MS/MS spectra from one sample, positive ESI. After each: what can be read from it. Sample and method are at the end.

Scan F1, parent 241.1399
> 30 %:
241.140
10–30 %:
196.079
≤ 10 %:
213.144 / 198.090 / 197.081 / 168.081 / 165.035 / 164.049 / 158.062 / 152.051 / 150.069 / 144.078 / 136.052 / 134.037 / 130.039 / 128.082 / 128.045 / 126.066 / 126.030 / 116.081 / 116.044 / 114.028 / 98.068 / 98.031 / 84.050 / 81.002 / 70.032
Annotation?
Precursor loses CO to 213.144. Small ions: 128.082 C5H10N3O+, 126.066 C5H8N3O+. RT = 0.5 min

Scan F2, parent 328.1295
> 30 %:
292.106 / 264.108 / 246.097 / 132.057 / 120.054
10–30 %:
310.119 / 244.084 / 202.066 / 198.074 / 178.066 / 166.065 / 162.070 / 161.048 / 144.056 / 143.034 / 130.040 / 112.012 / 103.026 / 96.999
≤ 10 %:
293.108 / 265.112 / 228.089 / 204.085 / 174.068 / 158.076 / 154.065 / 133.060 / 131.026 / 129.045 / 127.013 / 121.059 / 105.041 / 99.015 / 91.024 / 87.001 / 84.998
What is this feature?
Precursor loses H2O to 310.119. Small ions: 144.056 C8H6N3+, 130.040 C7H4N3+, 129.045 C8H5N2+. RT = 0.6 min

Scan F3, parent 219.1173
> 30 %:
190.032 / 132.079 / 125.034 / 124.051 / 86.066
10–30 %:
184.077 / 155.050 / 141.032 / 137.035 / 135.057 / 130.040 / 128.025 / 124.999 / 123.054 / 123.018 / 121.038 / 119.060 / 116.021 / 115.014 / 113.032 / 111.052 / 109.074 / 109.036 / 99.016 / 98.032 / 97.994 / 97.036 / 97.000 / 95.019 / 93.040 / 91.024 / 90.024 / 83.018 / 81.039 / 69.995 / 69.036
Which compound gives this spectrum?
Not annotated. RT = 0.7 min

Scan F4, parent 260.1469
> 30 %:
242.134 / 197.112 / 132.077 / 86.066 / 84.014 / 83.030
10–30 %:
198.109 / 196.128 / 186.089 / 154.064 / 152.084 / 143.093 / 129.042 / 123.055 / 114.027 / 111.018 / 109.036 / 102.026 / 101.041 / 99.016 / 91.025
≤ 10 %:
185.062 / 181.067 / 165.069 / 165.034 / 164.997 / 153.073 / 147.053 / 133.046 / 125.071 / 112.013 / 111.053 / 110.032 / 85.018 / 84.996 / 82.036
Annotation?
Small ions: 143.093 C5H11N4O+, 125.071 C6H9N2O+, 123.055 C6H7N2O+. RT = 0.7 min

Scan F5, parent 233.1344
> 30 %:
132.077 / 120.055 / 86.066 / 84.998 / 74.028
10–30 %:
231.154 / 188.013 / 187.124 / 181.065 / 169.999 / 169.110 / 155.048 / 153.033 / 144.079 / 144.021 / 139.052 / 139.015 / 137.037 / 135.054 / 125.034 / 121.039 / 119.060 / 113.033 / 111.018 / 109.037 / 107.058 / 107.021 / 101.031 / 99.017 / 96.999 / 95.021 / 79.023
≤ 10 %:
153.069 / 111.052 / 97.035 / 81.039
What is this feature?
No annotation. RT = 0.7 min

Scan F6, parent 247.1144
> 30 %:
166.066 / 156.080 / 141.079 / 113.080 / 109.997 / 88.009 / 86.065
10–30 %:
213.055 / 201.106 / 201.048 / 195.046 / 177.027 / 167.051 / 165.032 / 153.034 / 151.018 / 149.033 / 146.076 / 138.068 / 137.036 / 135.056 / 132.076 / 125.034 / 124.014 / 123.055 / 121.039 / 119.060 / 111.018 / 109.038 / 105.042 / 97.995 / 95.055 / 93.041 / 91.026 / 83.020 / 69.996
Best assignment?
Small ions: 123.055 C6H7N2O+. RT = 0.7 min

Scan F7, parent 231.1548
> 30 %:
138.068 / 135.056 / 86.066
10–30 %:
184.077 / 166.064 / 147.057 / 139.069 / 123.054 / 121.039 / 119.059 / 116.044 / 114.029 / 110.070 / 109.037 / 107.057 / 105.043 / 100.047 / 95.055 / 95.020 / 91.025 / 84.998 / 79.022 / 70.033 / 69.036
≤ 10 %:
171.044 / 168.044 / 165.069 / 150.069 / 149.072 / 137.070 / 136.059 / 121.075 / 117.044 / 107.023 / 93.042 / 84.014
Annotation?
Not annotated. RT = 0.9 min

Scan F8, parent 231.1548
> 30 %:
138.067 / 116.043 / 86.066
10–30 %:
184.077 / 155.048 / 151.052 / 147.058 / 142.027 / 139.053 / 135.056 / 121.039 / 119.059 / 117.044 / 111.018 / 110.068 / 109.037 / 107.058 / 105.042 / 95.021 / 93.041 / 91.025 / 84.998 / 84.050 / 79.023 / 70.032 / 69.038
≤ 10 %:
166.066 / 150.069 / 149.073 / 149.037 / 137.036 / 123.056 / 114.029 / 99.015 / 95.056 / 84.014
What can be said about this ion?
No confident match or formula. RT = 0.9 min

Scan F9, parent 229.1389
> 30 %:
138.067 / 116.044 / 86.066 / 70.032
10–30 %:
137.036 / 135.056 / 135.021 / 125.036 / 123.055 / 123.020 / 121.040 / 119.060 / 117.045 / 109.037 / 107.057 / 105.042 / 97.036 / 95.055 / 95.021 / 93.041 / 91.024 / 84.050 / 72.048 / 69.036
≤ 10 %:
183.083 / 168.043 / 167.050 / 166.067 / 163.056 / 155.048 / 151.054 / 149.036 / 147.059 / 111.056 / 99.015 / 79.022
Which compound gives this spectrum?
Small ions: 111.056 C5H7N2O+. RT = 1.0 min

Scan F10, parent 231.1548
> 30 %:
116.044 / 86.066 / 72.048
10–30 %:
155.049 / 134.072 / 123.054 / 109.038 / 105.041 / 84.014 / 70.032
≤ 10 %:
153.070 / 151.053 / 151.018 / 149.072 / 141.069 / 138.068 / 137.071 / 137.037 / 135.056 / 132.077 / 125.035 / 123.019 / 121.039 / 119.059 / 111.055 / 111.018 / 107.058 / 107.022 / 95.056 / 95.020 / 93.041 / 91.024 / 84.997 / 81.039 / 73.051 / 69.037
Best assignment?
No confident match or formula. RT = 1.0 min

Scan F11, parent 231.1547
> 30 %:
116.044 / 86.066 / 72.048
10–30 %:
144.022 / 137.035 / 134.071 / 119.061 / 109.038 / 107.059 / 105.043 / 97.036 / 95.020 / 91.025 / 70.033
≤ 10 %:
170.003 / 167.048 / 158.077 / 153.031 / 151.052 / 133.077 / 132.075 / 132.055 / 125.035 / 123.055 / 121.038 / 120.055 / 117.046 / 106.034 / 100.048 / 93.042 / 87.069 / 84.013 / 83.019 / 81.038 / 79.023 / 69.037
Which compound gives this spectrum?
No annotation. RT = 1.1 min

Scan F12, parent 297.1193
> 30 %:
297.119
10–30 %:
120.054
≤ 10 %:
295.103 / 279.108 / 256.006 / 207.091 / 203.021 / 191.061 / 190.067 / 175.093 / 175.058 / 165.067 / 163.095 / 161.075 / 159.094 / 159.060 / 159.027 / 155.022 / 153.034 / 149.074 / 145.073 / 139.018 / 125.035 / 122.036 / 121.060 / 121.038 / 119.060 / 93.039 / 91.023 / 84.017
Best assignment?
Precursor loses H2O to 279.108. Small ions: 119.060 C7H7N2+. RT = 1.1 min

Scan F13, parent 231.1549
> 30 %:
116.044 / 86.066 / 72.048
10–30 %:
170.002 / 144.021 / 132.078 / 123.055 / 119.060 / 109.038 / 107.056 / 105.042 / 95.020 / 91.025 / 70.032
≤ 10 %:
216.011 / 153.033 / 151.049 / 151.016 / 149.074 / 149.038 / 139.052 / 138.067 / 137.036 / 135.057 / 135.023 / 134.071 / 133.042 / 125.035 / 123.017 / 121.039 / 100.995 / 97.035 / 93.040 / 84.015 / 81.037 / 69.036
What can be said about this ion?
Not annotated. RT = 1.1 min

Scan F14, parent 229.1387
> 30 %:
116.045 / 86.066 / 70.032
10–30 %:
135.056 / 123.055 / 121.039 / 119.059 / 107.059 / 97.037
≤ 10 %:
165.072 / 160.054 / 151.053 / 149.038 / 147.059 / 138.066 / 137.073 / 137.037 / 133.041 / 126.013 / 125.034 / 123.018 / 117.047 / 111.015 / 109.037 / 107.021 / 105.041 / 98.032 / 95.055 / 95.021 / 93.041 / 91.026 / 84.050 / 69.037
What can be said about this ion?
Unassigned. RT = 1.2 min

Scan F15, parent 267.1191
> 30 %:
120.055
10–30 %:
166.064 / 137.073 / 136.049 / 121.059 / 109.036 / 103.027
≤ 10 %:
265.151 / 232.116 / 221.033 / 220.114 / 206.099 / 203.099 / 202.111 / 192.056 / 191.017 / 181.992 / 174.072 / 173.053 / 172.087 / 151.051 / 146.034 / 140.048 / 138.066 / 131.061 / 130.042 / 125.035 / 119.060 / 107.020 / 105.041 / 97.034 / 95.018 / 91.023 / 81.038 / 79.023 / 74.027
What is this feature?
Small ions: 138.066 C6H8N3O+. RT = 1.2 min

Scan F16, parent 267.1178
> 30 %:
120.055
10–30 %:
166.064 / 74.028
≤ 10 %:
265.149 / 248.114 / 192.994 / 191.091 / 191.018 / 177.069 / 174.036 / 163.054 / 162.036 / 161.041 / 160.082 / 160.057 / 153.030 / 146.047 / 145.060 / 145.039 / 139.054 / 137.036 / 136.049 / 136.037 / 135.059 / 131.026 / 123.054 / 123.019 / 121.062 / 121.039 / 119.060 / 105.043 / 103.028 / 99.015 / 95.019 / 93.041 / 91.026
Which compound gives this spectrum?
Small ions: 123.019 C5H3N2O2+. RT = 1.2 min

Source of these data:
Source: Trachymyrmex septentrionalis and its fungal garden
Mass spectrometer: impact HD
Study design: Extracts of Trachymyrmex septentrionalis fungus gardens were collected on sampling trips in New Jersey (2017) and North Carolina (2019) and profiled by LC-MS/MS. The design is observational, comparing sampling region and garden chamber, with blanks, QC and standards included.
Chamber: top
Material: fungus garden
Extract: dichloromethane:methanol 2:1
Latitude and longitude as deposited: 34.70 N, 78.62 W
Title: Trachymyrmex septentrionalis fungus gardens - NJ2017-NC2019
